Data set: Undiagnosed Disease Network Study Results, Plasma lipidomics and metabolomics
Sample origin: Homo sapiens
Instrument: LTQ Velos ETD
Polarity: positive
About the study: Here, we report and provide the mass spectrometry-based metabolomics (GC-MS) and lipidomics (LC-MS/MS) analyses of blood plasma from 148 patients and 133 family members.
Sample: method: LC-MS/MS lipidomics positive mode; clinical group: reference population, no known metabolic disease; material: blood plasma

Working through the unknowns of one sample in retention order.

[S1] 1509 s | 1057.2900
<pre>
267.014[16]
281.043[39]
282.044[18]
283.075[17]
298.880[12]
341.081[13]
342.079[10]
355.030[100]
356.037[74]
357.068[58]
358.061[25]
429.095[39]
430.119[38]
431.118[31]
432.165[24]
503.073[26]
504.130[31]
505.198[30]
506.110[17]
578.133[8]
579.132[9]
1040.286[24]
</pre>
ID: Likely siloxane background ion. This scan alone may not settle the call.

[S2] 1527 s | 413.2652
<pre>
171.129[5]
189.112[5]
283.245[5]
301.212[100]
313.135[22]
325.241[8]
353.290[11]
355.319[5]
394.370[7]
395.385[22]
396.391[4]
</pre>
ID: Ion formula probably C24H38NaO4+. This scan alone may not settle the call.

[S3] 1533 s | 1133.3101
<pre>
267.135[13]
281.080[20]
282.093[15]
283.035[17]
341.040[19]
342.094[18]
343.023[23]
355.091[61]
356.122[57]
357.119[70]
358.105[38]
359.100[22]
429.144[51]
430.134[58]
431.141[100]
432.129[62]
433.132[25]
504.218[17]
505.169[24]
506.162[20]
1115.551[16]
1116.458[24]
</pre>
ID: Likely siloxane background ion. This scan alone may not settle the call.

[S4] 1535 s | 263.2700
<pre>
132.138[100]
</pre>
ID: Ion formula probably C14H35N2O2+.
Assigned peaks: 132.138 = C7H18NO+

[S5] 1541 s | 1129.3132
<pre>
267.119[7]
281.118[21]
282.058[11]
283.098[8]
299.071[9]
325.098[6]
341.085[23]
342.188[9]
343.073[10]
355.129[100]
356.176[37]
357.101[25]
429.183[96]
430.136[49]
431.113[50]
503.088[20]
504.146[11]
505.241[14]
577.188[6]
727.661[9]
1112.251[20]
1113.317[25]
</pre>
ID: Likely siloxane background ion. This scan alone may not settle the call.

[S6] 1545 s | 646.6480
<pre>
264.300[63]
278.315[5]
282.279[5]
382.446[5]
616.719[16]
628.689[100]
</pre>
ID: Composition C43H84NO2+; not identified further. This scan alone may not settle the call. Much of the strong signal is not assigned to this ion.

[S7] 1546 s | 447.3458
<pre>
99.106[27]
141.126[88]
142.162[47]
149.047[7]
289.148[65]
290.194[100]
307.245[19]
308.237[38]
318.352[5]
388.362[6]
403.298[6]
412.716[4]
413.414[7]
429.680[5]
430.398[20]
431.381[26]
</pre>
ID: Ion formula probably C28H47O4+. This scan alone may not settle the call. Much of the strong signal is not assigned to this ion.

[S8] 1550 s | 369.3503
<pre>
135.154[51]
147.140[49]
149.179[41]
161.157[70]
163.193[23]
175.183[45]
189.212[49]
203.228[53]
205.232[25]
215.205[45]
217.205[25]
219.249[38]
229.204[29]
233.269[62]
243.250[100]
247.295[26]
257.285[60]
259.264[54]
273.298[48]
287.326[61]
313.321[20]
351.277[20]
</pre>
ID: Ion formula probably C27H45+. This scan alone may not settle the call. Much of the strong signal is not assigned to this ion.

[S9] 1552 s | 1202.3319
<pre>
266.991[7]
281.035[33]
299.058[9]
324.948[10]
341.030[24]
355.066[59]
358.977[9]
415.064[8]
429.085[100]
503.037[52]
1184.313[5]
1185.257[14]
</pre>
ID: Likely siloxane background ion. This scan alone may not settle the call.

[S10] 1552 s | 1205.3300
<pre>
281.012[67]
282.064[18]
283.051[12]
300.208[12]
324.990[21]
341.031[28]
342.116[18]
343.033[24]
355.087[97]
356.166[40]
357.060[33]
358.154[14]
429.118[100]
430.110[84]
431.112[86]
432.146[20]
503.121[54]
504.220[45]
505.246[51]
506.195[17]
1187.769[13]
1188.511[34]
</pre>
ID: Likely siloxane background ion. This scan alone may not settle the call.

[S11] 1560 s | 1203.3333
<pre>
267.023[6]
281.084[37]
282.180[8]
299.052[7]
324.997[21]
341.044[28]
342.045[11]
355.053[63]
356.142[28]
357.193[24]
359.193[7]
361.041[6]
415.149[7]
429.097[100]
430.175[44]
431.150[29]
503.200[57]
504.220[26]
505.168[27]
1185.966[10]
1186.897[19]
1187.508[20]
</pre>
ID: Likely siloxane background ion. This scan alone may not settle the call.

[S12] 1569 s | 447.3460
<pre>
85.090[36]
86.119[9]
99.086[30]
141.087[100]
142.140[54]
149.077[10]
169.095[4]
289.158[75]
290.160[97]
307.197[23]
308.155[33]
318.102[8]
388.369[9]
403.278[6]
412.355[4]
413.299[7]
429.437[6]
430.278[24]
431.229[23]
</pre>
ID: Ion formula probably C28H47O4+. This scan alone may not settle the call. Much of the strong signal is not assigned to this ion.

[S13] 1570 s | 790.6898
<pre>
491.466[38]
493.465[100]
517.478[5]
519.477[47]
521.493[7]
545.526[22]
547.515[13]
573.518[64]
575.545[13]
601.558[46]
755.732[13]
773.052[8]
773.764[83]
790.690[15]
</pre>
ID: Composition C49H92NO6+; not identified further. This scan alone may not settle the call.

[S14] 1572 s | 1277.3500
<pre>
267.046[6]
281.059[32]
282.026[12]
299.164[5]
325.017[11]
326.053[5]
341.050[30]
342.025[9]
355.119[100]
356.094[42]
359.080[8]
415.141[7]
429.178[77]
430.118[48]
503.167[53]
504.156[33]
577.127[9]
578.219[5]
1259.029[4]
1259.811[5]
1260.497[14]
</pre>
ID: Likely siloxane background ion. This scan alone may not settle the call.

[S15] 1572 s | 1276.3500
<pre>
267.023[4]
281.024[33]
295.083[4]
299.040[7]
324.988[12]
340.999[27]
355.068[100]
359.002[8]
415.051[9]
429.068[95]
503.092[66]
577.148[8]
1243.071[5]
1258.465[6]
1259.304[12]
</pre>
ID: Likely siloxane background ion. This scan alone may not settle the call.

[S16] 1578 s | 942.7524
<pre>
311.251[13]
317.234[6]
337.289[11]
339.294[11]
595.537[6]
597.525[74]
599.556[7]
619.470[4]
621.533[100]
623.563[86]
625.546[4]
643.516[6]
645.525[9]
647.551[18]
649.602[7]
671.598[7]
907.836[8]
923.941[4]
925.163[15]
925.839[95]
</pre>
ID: Ion formula probably C61H100NO6+.
Assigned peaks: 337.289 = C25H37+; 599.556 = C44H71+; 619.470 = C41H63O4+; 621.533 = C38H71NO5+•; 623.563 = C42H73NO2+•; 645.525 = C44H69O3+; 671.598 = C44H79O4+

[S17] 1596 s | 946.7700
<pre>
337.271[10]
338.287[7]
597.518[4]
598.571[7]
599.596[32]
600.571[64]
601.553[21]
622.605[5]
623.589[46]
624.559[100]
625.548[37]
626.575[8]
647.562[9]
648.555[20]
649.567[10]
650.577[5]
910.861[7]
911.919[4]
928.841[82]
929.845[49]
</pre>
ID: Ion formula probably C61H102NO6+. The selected precursor is its M+2 isotope peak.

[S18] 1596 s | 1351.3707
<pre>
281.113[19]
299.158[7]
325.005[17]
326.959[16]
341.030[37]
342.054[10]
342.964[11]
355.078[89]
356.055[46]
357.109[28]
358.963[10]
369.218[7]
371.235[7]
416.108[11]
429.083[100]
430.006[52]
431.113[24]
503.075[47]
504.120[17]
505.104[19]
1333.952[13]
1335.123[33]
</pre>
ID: Likely siloxane background ion. This scan alone may not settle the call.

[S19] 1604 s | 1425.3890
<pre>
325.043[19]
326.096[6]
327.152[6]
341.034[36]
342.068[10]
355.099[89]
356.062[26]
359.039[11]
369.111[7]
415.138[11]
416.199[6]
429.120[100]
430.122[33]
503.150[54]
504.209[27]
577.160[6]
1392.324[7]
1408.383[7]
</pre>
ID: Likely siloxane background ion. This scan alone may not settle the call.

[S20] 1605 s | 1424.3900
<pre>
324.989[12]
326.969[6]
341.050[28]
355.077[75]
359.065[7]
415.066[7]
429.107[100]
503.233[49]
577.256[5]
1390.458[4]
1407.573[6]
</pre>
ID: Likely siloxane background ion. This scan alone may not settle the call.

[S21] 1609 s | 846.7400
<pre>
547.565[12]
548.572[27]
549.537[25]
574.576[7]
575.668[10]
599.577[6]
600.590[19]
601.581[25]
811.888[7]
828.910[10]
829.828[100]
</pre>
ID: Ion formula probably C53H98NO6+. The selected precursor is its M+2 isotope peak.

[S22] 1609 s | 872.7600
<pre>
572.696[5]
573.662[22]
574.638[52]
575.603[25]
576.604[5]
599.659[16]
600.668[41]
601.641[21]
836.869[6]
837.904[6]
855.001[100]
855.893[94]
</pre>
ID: Ion formula probably C55H100NO6+. The selected precursor is its M+2 isotope peak.
